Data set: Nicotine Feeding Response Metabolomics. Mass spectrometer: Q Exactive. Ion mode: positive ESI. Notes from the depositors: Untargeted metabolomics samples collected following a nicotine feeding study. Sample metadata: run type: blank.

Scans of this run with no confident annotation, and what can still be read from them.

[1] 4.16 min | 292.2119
69.0704 20 C5H9+
71.0495 17 C4H7O+
85.0651 20 C5H9O+
90.9768 22
95.0857 22 C7H11+
97.0651 43 C6H9O+
99.0807 66 C6H11O+
101.0599 90 C5H9O2+
107.0858 17 C8H11+
109.1016 24 C8H13+
115.0757 22 C6H11O2+
121.1016 24 C9H13+
123.0808 100 C8H11O+
137.0966 18 C9H13O+
139.1122 21 C9H15O+
207.1175 24
233.1160 36
235.1124 28
Annotation?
Best ion formula, uncertain: C14H30NO5+.

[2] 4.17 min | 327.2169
97.0649 43 C6H9O+
99.0807 18 C6H11O+
107.0857 17 C8H11+
109.0651 35 C7H9O+
111.0806 24 C7H11O+
115.0756 17 C6H11O2+
123.0420 66
123.0808 74 C8H11O+
125.0964 18 C8H13O+
137.0575 33
149.0966 32 C10H13O+
179.1072 19 C11H15O2+
197.0790 29
217.1592 17 C15H21O+
273.1856 18 C18H25O2+ (3 H2O lost)
291.1956 100 C18H27O3+ (2 H2O lost)
292.1994 19
327.2148 37 C18H31O5+ precursor
Which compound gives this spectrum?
Best ion formula, uncertain: C18H31O5+. This spectrum alone may not be enough to confirm it.

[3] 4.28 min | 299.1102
57.0704 8 C4H9+
95.0856 4 C7H11+
97.0649 4 C6H9O+
109.0651 6 C7H9O+
111.0443 5 C6H7O2+
111.0804 4 C7H11O+
113.0599 8 C6H9O2+
123.0808 9 C8H11O+
177.1277 5
179.1070 5 C11H15O2+
211.0580 5 C8H12NaO5+ (C4H8O2 lost)
215.0816 4
219.1380 5
223.1329 4
237.1484 8
265.1439 10
283.1543 6
299.1104 100 C12H20NaO7+ precursor
Annotation?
The ion is C12H20NaO7+. Likely class: Carboxylic acids and derivatives. This ion alone may not settle the call.

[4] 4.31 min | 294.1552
90.9768 13
101.0598 4 C5H9O2+
105.0184 4
123.0420 2
123.0807 6 C8H11O+
129.0186 6 C5H5O4+
133.0499 7 C5H9O4+
157.0498 100 C7H9O4+
158.0531 7
158.9642 4
203.0919 16 C9H15O5+ (C3H9NO2 lost)
235.1305 2
What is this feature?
Likely Triethyl citrate, CCOC(=O)CC(O)(CC(=O)OCC)C(=O)OCC (C12H20O7, [M+NH4]+). Likely class: Carboxylic acids and derivatives.
Chance of each structure for C12H20O7 [M+NH4]+: Triethyl citrate, CCOC(=O)CC(O)(CC(=O)OCC)C(=O)OCC: 86%; other: 14%

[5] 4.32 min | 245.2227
67.0546 37 C5H7+
69.0702 58 C5H9+
71.0495 70 C4H7O+
81.0701 60 C6H9+
83.0857 48 C6H11+
85.0650 54 C5H9O+
95.0856 100 C7H11+
97.0649 33 C6H9O+
97.1013 38 C7H13+
99.0806 53 C6H11O+
107.0857 36 C8H11+
109.1014 77 C8H13+
121.1015 35 C9H13+
123.1171 39 C9H15+
124.0874 33
135.1171 33 C10H15+
200.1652 61 C11H22NO2+ (C2H7N lost)
227.2008 60
What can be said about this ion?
Best ion formula, uncertain: C13H29N2O2+. This ion alone may not settle the call.

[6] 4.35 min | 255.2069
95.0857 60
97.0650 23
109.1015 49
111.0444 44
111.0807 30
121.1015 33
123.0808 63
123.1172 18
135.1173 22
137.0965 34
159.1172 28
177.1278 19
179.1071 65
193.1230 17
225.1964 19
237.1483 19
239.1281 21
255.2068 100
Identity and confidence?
Precursor loses CH2O to 225.1964. Tentative formulas, best first: C14H27N2O2+ (77% of fragment height). Assuming C14H27N2O2+: fragment formulas: 225.1964 C13H25N2O+, 177.1278 C12H17O+, 159.1172 C12H15+, 137.0965 C9H13O+, 135.1173 C10H15+, 123.1172 C9H15+, 123.0808 C8H11O+, 121.1015 C9H13+, 111.0807 C7H11O+, 111.0444 C6H7O2+, 109.1015 C8H13+, 97.0650 C6H9O+, 95.0857 C7H11+. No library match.

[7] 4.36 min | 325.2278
84.0810 16 C5H10N+
86.0966 100 C5H12N+
87.1000 7
91.0543 59 C7H7+ benzyl/tropylium
97.0650 9 C6H9O+
107.0858 7 C8H11+
111.0808 7 C7H11O+
115.0757 8
121.1015 7 C9H13+
123.0419 24
123.0808 17 C8H11O+
135.1173 7 C10H15+
137.0578 20
197.0790 10
209.0793 8
233.1652 36 C14H21N2O+ (C7H8 lost)
234.1684 8
325.2275 34 C21H29N2O+ precursor
What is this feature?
Likely Denatonium, CC[N+](CC)(CC(=O)Nc1c(C)cccc1C)Cc1ccccc1 (C21H29N2O, [M]+).
Chance of each structure for C21H29N2O [M]+: Denatonium, CC[N+](CC)(CC(=O)Nc1c(C)cccc1C)Cc1ccccc1: 78%; other: 22%

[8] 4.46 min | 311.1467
97.0649 19 C6H9O+
99.0443 17 C5H7O2+
108.0445 15
109.1014 13 C8H13+
113.0599 13 C6H9O2+
121.0625 19 C6H10NaO+
123.0419 100 C5H8NaO2+
123.0808 49 C8H11O+
137.0577 54 C6H10NaO2+
156.0116 41
156.0770 41
177.0890 18 C9H14NaO2+
179.1068 20 C11H15O2+
181.0837 60 C8H14NaO3+
197.0789 26 C8H14NaO4+
237.1099 29 C11H18NaO4+ (C3H6O2 lost)
239.1261 16 C11H20NaO4+ (C3H4O2 lost)
311.1466 63 C14H24NaO6+ precursor
What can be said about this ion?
Best ion formula, uncertain: C14H24NaO6+.

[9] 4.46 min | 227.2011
69.0703 18 C5H9+
71.0495 18 C4H7O+
81.0701 16 C6H9+
83.0858 18 C6H11+
85.0650 16 C5H9O+
90.9768 100
95.0857 21 C7H11+
109.0651 16 C7H9O+
109.1014 17 C8H13+
113.0600 16 C6H9O2+
121.1015 15 C9H13+
123.0807 20 C8H11O+
135.0808 14
147.1172 16 C11H15+ (C3H12O2 lost)
151.1121 28
193.1230 19
211.1334 15
227.2012 16 C14H27O2+ precursor
Best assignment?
C14H27O2+; most likely C14H26O2 as [M+H]+. No structure assigned.

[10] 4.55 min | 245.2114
67.0546 30 C5H7+
69.0702 18 C5H9+
71.0495 100 C4H7O+
81.0701 36 C6H9+
83.0857 20 C6H11+
85.0650 28 C5H9O+
93.0700 19 C7H9+
95.0857 65 C7H11+
99.0806 29 C6H11O+
107.0857 25 C8H11+
109.1015 62 C8H13+
121.1015 40 C9H13+
135.1172 32
191.1801 20 C14H23+ (3 H2O lost)
226.2169 69
227.2009 79 C14H27O2+ (H2O lost)
227.2192 25
229.1438 27
Which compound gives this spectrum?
C14H29O3+; most likely C14H28O3 as [M+H]+. No structure assigned.

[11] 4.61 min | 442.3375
57.0340 9 C3H5O+
59.0497 100 C3H7O+
60.0530 4
99.0807 2
115.0757 4
117.0913 36 C6H13O2+
118.0945 3
175.1332 14 C9H19O3+
233.1750 5 C12H25O4+
425.3119 4
Annotation?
Likely PPG (7), CC(O)COC(C)COC(C)COC(C)COC(C)COC(C)COC(C)CO (C21H44O8, [M+NH4]+). Likely class: Organooxygen compounds.
Chance of each structure for C21H44O8 [M+NH4]+: PPG (7), CC(O)COC(C)COC(C)COC(C)COC(C)COC(C)COC(C)CO: 86%; CC(O)COCC(C)OCC(C)OCC(C)OCC(C)OCC(C)OCC(C)O: 3%; other: 11%

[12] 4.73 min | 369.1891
90.9769 10
97.0650 15 C6H9O+
101.0599 100 C5H9O2+
102.0633 7
123.0418 34 C5H8NaO2+
123.0808 21 C8H11O+
137.0579 12 C6H10NaO2+
137.0965 7 C9H13O+
179.1047 30 C9H16NaO2+
181.0840 11 C8H14NaO3+
183.0634 9 C7H12NaO4+
197.0791 18 C8H14NaO4+
223.0942 25 C10H16NaO4+
235.1315 10 C12H20NaO3+
255.1203 12 C11H20NaO5+
277.2166 11
295.1522 12 C14H24NaO5+ (C3H6O2 lost)
369.1888 51 C17H30NaO7+ precursor
Annotation?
C17H30NaO7+; most likely C17H30O7 as [M+Na]+. No structure assigned.

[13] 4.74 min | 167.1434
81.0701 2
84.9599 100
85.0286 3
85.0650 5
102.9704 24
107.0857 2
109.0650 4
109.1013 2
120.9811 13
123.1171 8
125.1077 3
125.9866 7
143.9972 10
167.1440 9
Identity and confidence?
The ion is C11H19O+. This ion alone may not settle the call. Some main peaks are unassigned, so the spectrum may be mixed.

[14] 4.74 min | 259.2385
69.0703 40 C5H9+
71.0495 21 C4H7O+
81.0701 51 C6H9+
83.0858 23 C6H11+
85.0650 29 C5H9O+
95.0856 61 C7H11+
97.1014 22 C7H13+
107.0857 29 C8H11+
109.1015 40 C8H13+
113.0599 24 C6H9O2+
121.1015 22 C9H13+
123.1171 30 C9H15+
161.1327 50
179.1434 100
197.1543 54
214.1807 76 C12H24NO2+ (C2H7N lost)
241.2162 36
243.1594 75
Which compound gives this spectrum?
Best ion formula, uncertain: C14H31N2O2+. This ion alone may not settle the call.

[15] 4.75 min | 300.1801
81.0702 19 C6H9+
95.0857 46 C7H11+
97.0650 39 C6H9O+
99.0442 30 C5H7O2+
109.0651 30 C7H9O+
109.1015 26 C8H13+
111.0444 32 C6H7O2+
111.0808 18 C7H11O+
121.1015 19 C9H13+
123.0807 100 C8H11O+
123.1171 22 C9H15+
125.0601 29 C7H9O2+
137.0965 30 C9H13O+
165.0913 20 C10H13O2+
169.0860 22 C9H13O3+
223.1333 18 C13H19O3+ (C2H7NO2 lost)
265.1437 20 C15H21O4+ (H2O + NH3 lost)
283.1544 34 C15H23O5+ (NH3 lost)
What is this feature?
C15H26NO5+; most likely C15H22O5 as [M+NH4]+. No structure assigned.

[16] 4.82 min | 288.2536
57.0340 26 C3H5O+
83.0857 17 C6H11+
90.9767 100
95.0856 21 C7H11+
97.0649 41 C6H9O+
99.0442 35 C5H7O2+
107.0857 15 C8H11+
109.1014 20 C8H13+
111.0807 28 C7H11O+
113.0599 17 C6H9O2+
115.0756 22 C6H11O2+
123.0807 18 C8H11O+
137.0965 24 C9H13O+
149.1328 33 C11H17+
179.1070 70
193.1228 14
220.9349 27
226.1803 35 C13H24NO2+ (C3H10O lost)
Best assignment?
Best ion formula, uncertain: C16H34NO3+. This spectrum alone may not be enough to confirm it.

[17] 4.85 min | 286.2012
57.0340 23 C3H5O+
90.9768 100
95.0857 20 C7H11+
97.0650 36 C6H9O+
99.0442 34 C5H7O2+
107.0858 13 C8H11+
109.1015 17 C8H13+
111.0807 24 C7H11O+
113.0599 18 C6H9O2+
115.0757 23 C6H11O2+
123.0807 19 C8H11O+
137.0966 23 C9H13O+
149.1328 29 C11H17+
153.0914 12 C9H13O2+
155.1070 12 C9H15O2+
179.1070 70
220.9349 26
226.1804 16 C13H24NO2+ (C2H4O2 lost)
Identity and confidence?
Best ion formula, uncertain: C15H28NO4+. This ion alone may not settle the call.

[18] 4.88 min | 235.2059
81.0701 1 C6H9+
89.0598 2
97.0650 1 C6H9O+
107.0858 1 C8H11+
109.0650 1 C7H9O+
119.0858 1 C9H11+
121.1014 1 C9H13+
122.0728 1 C8H10O+•
123.0807 3 C8H11O+
133.1015 1 C10H13+
137.0968 3 C9H13O+ (C7H14 lost)
159.1170 1
175.1121 1
177.1280 2 C12H17O+ (C4H10 lost)
179.1071 6
208.1336 1
219.1387 1
235.2059 100 C16H27O+ precursor
What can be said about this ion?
Best ion formula, uncertain: C16H27O+.

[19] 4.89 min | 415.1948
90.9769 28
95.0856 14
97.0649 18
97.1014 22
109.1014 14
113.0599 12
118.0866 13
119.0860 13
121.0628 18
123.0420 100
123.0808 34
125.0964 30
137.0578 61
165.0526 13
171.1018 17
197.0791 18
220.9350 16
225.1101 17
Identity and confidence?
Low-mass fragments fit 171.1018 C9H15O3+, 125.0964 C8H13O+, 123.0808 C8H11O+, 119.0860 C9H11+, 118.0866 C5H12NO2+, 113.0599 C6H9O2+, 109.1014 C8H13+, 97.1014 C7H13+, 97.0649 C6H9O+, 95.0856 C7H11+. No confident formula. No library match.

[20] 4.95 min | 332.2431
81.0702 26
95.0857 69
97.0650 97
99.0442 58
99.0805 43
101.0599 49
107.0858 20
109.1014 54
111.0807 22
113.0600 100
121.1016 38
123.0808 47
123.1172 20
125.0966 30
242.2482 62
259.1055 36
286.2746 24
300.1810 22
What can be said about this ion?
Tentative formulas, best first: C17H34NO5+ (88% of fragment height). Assuming C17H34NO5+: main product ions: 242.2482 C15H32NO+, 125.0966 C8H13O+, 123.1172 C9H15+, 123.0808 C8H11O+, 121.1016 C9H13+, 113.0600 C6H9O2+, 111.0807 C7H11O+, 109.1014 C8H13+, 107.0858 C8H11+, 101.0599 C5H9O2+, 99.0805 C6H11O+, 99.0442 C5H7O2+, 97.0650 C6H9O+, 95.0857 C7H11+, 81.0702 C6H9+. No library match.

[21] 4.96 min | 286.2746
55.0548 29 C4H7+
57.0704 58 C4H9+
69.0703 82 C5H9+
71.0859 50 C5H11+
83.0858 77 C6H11+
85.1014 32 C6H13+
95.0857 36 C7H11+
97.0650 57 C6H9O+
97.1014 51 C7H13+
109.1015 70 C8H13+
115.0756 39 C6H11O2+
149.1328 63 C11H17+
179.1071 100
189.1643 30
226.2532 40 C15H32N+ (C2H4O2 lost)
235.1695 28
240.2325 39 C15H30NO+ (C2H6O lost)
253.1802 39
Which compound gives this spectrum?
The ion is C17H36NO2+.

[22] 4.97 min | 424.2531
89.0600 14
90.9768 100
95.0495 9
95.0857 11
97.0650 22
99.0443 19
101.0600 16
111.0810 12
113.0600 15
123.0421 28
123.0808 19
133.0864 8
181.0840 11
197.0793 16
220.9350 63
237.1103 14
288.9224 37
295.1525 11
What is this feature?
Low-mass fragments fit 133.0864 C6H13O3+, 123.0808 C8H11O+, 113.0600 C6H9O2+, 111.0810 C7H11O+, 101.0600 C5H9O2+, 99.0443 C5H7O2+, 97.0650 C6H9O+, 95.0857 C7H11+, 95.0495 C6H7O+, 89.0600 C4H9O2+. No confident formula. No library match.

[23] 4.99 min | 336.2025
55.0548 21 C4H7+
57.0340 28 C3H5O+
59.0497 47 C3H7O+
71.0495 22 C4H7O+
80.9481 12
83.0494 13 C5H7O+
85.0650 23 C5H9O+
95.0857 51 C7H11+
97.0650 100 C6H9O+
99.0443 37 C5H7O2+
101.0599 46 C5H9O2+
111.0808 26 C7H11O+
113.0599 19 C6H9O2+
115.0757 26 C6H11O2+
121.1015 12 C9H13+
123.0808 45 C8H11O+
131.0708 33 C6H11O3+
137.0965 14 C9H13O+
What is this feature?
C15H30NO7+; most likely C15H26O7 as [M+NH4]+. No structure assigned.

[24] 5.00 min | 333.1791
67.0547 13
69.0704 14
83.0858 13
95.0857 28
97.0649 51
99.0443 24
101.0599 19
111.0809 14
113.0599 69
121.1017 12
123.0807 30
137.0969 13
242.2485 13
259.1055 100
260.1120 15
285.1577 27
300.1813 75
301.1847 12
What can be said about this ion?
Low-mass fragments fit 137.0969 C9H13O+, 123.0807 C8H11O+, 121.1017 C9H13+, 113.0599 C6H9O2+, 111.0809 C7H11O+, 101.0599 C5H9O2+, 99.0443 C5H7O2+, 97.0649 C6H9O+, 95.0857 C7H11+, 83.0858 C6H11+, 69.0704 C5H9+, 67.0547 C5H7+. No confident formula. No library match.

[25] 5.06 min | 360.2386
81.0701 34 C6H9+
93.0700 39 C7H9+
95.0857 60 C7H11+
97.0650 100 C6H9O+
99.0442 84 C5H7O2+
99.0806 35 C6H11O+
101.0599 33 C5H9O2+
107.0858 46 C8H11+
109.0651 51 C7H9O+
109.1015 35 C8H13+
111.0805 42 C7H11O+
113.0599 46 C6H9O2+
121.1015 51 C9H13+
123.0807 83 C8H11O+
123.1171 45 C9H15+
125.0964 35 C8H13O+
137.0965 35 C9H13O+
300.2901 48
What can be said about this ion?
C18H34NO6+; most likely C18H30O6 as [M+NH4]+. No structure assigned.
